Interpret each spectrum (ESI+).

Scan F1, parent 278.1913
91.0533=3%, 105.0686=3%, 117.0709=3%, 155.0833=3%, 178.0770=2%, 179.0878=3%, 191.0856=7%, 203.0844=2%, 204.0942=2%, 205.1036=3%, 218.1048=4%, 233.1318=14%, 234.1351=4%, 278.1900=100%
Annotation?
Composition C20H24N+; not identified further. This scan alone may not settle the call. (p = 0.97). Elutes at 249 s.
Peak formulas, by exact mass: 278.1900 C20H24N+ (precursor); 233.1318 C18H17+ (C2H7N lost); 204.0942 C16H12+•; 191.0856 C15H11+ (C5H13N lost); 178.0770 C14H10+•; 117.0709 C9H9+; 105.0686 C8H9+; 91.0533 C7H7+

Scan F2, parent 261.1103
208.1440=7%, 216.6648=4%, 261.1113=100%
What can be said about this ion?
Best ion formula, uncertain: C15H17O4+. This scan alone may not settle the call. Elutes at 253 s.

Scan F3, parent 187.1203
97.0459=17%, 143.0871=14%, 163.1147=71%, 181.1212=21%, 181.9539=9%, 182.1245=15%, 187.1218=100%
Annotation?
Best ion formula, uncertain: C10H16N2Na+. Another ion of the same compound would help confirm this. Elutes at 259 s.

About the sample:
Sample origin: Homo sapiens
Instrument: maXis
Preparation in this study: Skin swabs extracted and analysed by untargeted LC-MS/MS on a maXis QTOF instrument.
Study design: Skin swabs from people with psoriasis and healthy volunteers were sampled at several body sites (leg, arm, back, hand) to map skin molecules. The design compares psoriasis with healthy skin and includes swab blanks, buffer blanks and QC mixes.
Material: skin swab
Clinical group: healthy
Dataset: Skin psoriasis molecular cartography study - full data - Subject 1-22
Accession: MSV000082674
